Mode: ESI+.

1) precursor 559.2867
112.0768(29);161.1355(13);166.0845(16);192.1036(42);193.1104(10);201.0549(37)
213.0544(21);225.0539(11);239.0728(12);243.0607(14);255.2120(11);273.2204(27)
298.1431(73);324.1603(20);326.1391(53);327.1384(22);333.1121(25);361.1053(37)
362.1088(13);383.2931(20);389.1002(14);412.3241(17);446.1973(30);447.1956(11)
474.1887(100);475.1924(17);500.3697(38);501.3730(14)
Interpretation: Peaks explained: 474.1887 C28H28NO6+, 326.1391 C19H20NO4+, 298.1431 C18H20NO3+, 192.1036 C11H14NO2+. Best ion formula, uncertain: C33H39N2O6+. Retention time: 336 s.
Chance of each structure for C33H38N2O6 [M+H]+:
  0.07 O=C(C1C=CC(c2ccc3c(c2)OCO3)C(C(=O)N2CCCCC2)C1Cc1ccc2c(c1)OCO2)N1CCCCC1 (in silico)
  0.03 O=C(C1C=CC(c2ccc3c(c2)OCO3)C(Cc2ccc3c(c2)OCO3)C1C(=O)N1CCCCC1)N1CCCCC1 (in silico)
  0.90 not listed

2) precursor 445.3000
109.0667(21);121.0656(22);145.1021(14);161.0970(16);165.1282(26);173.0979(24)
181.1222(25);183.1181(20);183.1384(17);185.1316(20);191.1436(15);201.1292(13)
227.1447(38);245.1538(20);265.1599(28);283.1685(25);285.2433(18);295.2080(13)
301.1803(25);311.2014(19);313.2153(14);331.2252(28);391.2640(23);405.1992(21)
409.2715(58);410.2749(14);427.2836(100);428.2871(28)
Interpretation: Neutral losses: 3 H2O to 391.2640. Likely formula C27H40O5 ([M+H]+, ion C27H41O5+). A better scan would help confirm this. Retention time: 346 s.
Chance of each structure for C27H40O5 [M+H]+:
  0.16 CC1CCC2(OC1)OC1CC3C4=C(CC(=O)C3(C)C1C2C)C1(C)CC(O)C(O)CC1CC4
  0.84 not listed

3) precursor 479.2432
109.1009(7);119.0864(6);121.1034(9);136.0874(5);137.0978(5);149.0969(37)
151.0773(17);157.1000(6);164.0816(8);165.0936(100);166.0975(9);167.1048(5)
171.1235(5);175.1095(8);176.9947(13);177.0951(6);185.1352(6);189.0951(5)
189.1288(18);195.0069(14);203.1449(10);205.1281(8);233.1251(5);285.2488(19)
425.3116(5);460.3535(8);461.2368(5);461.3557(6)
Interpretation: Best ion formula, uncertain: C20H41NaO9P+. This ion alone may not settle the call. Some main peaks are unassigned, so the spectrum may be mixed. Retention time: 350 s.

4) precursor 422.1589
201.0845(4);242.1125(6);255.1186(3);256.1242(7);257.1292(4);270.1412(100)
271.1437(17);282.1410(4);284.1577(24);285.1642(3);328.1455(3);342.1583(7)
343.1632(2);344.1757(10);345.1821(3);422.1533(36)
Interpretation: Main product ions: 344.1757 C19H23FN3O2+, 342.1583 C19H21FN3O2+, 256.1242 C15H15FN3+. Tentatively CC(C)c1nc(N(C)S(C)(=O)=O)nc(-c2ccc(F)cc2)c1C=CC1OCCO1 or a related isomer (C20H24FN3O4S, [M+H]+). Retention time: 358 s.

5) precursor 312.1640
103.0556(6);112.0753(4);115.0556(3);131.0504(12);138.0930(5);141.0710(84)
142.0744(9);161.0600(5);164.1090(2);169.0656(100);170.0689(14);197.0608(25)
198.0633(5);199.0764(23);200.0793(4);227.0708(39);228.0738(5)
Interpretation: Fragments: 199.0764 C10H15O2S+, 197.0608 C10H13O2S+, 169.0656 C12H9O+, 141.0710 C11H9+, 138.0930 C8H12NO+, 131.0504 C9H7O+. Best ion formula, uncertain: C16H26NO3S+. Retention time: 366 s.

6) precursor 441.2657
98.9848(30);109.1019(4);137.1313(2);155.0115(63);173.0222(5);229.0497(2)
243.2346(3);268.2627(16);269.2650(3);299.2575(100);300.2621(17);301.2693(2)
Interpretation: Tentatively the lipid LPG O-14:1 (C20H41O8P, [M+H]+). A better scan would help confirm this. Retention time: 371 s.

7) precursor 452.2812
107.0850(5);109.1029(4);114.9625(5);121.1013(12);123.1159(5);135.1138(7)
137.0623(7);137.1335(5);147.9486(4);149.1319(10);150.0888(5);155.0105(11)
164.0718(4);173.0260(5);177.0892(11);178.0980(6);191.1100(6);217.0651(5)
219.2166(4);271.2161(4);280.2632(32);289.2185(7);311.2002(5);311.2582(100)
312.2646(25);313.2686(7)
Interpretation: Neutral losses: C2H8NO4P to 311.2582. Probably LPE 16:1, C21H42NO7P, as [M+H]+. A better scan would help confirm this. Retention time: 372 s.

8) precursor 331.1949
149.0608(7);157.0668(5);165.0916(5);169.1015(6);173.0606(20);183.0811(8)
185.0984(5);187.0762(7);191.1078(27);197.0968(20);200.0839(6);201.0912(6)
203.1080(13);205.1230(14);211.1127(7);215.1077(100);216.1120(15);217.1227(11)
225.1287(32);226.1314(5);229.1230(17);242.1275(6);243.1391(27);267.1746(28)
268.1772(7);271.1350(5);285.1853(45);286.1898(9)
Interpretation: Peaks explained: 285.1853 C19H25O2+, 267.1746 C19H23O+, 225.1287 C16H17O+, 215.1077 C14H15O2+. [M+H]+ of C20H26O4; best candidate, uncertain: Carnosol, CC(C)c1cc2c(c(O)c1O)C13CCCC(C)(C)C1CC2OC3=O. Likely class: Prenol lipids. Retention time: 378 s.
Chance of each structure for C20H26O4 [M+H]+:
  0.64 Carnosol, CC(C)c1cc2c(c(O)c1O)C13CCCC(C)(C)C1CC2OC3=O
  0.05 CC(C)c1cc2c(c(O)c1O)C1C3CCC(C)(C)C1CC2OC3=O
  0.04 CC(C)c1cc(O)c2c(c1O)C1CC3C(C)(C)CCCC23C(=O)O1
  0.03 CC(C)C1=CC(=O)C2=C(CCC3C(C)(C)CCCC23C(=O)O)C1=O
  0.24 not listed

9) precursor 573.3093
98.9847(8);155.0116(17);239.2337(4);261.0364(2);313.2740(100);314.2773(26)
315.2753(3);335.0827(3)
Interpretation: Fragment formulas: 313.2740 C19H37O3+, 98.9847 H4O4P+. Probably LPI 16:0, C25H49O12P, as [M+H]+. Retention time: 386 s.

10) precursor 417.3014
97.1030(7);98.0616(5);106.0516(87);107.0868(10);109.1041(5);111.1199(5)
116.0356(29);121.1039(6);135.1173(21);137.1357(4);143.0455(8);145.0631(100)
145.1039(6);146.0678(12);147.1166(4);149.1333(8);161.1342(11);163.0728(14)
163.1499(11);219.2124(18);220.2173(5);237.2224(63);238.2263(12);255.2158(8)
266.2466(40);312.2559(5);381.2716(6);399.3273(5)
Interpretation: Assigned ions: 145.0631 C10H9O+, 106.0516 C3H8NO3+. Likely formula C21H40N2O6 ([M+H]+, ion C21H41N2O6+). Retention time: 397 s.
Chance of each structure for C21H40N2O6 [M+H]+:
  0.15 CCCCCCCCCCCCCC(O)CC(=O)NCC(=O)NC(CO)C(=O)O (in silico)
  0.06 CC(C)CCCCCCCCCCC(O)CC(=O)NCC(=O)NC(CO)C(=O)O (in silico)
  0.79 not listed

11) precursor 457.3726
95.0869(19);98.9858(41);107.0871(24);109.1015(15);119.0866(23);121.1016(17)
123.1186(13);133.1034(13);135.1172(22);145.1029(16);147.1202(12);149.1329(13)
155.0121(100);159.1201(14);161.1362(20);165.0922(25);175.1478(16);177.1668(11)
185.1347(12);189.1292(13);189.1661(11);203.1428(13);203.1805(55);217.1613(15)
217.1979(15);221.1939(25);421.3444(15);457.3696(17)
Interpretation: Main product ions: 203.1805 C15H23+, 165.0922 C10H13O2+, 107.0871 C8H11+. The ion is C30H49O3+. Retention time: 402 s.

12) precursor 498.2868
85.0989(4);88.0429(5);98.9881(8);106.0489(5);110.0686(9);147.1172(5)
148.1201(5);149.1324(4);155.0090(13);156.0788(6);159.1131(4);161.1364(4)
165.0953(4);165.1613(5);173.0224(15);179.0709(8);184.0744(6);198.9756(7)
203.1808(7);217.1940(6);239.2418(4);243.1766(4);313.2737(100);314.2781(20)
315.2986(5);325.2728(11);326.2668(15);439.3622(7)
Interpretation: Fragments: 326.2668 C19H36NO3+, 325.2728 C20H37O3+, 313.2737 C19H37O3+, 203.1808 C15H23+, 179.0709 C10H11O3+, 155.0090 C3H8O5P+. Probably LPS 16:0, C22H44NO9P, as [M+H]+. Retention time: 402 s.

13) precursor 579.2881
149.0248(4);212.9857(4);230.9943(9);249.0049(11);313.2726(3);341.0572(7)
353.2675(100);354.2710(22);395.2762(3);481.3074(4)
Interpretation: Tentatively the lipid SQMG 16:0 (C25H48O11S, [M+Na]+). Retention time: 405 s.

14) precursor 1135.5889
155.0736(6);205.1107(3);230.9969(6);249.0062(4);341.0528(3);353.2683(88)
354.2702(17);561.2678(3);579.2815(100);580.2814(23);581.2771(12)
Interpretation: Best ion formula, uncertain: C50H96NaO22S2+. Some main peaks are unassigned, so the spectrum may be mixed. Retention time: 407 s.

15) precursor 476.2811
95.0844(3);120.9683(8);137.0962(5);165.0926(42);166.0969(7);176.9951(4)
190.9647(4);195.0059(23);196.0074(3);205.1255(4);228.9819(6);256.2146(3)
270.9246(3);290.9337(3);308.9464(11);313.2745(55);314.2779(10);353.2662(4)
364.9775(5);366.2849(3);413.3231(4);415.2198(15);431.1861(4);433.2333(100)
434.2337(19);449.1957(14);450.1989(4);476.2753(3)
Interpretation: Main product ions: 433.2333 C19H39NaO7P+, 313.2745 C19H37O3+, 165.0926 C10H13O2+. Tentatively the lipid LPE 16:0 (C21H44NO7P, [M+Na]+). Retention time: 419 s.

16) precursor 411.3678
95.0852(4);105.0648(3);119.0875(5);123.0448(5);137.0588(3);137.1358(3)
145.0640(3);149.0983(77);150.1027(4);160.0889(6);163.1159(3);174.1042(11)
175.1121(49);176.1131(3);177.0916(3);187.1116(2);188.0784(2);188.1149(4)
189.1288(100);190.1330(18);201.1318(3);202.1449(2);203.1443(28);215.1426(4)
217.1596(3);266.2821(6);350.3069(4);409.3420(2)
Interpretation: Assigned ions: 189.1288 C13H17O+, 175.1121 C12H15O+. Tentatively CC(C)=CCCC(C)CCCC(C)=CCCC1(C)CCc2cc(C)c(C)c(C)c2O1 or a related isomer (C29H46O, [M+H]+). Likely class: Prenol lipids. Retention time: 427 s.
Chance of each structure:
  0.09 CC(C)=CCCC(C)CCCC(C)=CCCC1(C)CCc2cc(C)c(C)c(C)c2O1 as [M+H]+
  0.06 CC(C)=CCCC(C)CCCC(C)CCCC1(C)CCc2c(C)c(O)c(C)c(C)c2O1 as [M+H-H2O]+
  0.03 CC(C)=CCCC(C)CCCC(C)=CCCC1(C)CCc2c(C)cc(C)c(C)c2O1 as [M+H]+ (in silico)
  0.82 not listed

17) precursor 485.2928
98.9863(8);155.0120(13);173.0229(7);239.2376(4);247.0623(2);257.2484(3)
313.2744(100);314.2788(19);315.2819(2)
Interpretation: Tentatively the lipid LPG 16:0 (C22H45O9P, [M+H]+). This ion alone may not settle the call. Retention time: 428 s.

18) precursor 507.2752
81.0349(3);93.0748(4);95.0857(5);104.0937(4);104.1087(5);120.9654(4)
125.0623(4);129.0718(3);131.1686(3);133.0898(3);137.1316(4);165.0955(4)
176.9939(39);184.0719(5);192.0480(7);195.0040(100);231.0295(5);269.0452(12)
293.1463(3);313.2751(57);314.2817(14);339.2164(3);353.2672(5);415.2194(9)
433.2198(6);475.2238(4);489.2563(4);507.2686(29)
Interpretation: Assigned ions: 489.2563 C22H43NaO8P+, 313.2751 C19H37O3+, 95.0857 C7H11+. Probably LPG 16:0, C22H45O9P, as [M+Na]+. Retention time: 428 s.

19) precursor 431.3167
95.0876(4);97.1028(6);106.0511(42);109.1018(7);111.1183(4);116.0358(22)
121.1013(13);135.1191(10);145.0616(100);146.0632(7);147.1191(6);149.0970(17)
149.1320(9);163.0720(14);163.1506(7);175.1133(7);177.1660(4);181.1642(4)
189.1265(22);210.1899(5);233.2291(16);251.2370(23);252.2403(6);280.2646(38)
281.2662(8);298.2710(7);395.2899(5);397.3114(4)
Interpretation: Fragments: 280.2646 C18H34NO+, 145.0616 C5H9N2O3+, 106.0511 C3H8NO3+. Tentatively N-3-hydroxy-13-methyl-hexadecanoyl glycyl-serine, CC(C)CCCCCCCCCCCC(O)CC(=O)NCC(=O)NC(CO)C(=O)O or a related isomer (C22H42N2O6, [M+H]+). Likely class: Carboxylic acids and derivatives. Retention time: 432 s.
Chance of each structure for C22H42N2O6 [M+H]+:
  0.63 N-3-hydroxy-13-methyl-hexadecanoyl glycyl-serine, CC(C)CCCCCCCCCCCC(O)CC(=O)NCC(=O)NC(CO)C(=O)O
  0.04 CCCCCCCCCCCCCCC(O)CC(=O)NCC(=O)NC(CO)C(=O)O (in silico)
  0.33 not listed

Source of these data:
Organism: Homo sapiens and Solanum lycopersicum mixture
MS platform: maXis
This injection: material: mixture of human serum (NIST SRM 1950), human fecal extracts and tomato seedling extract; extract: 70/30 methanol/water, SPE Oasis HLB; serum percent: 0
Data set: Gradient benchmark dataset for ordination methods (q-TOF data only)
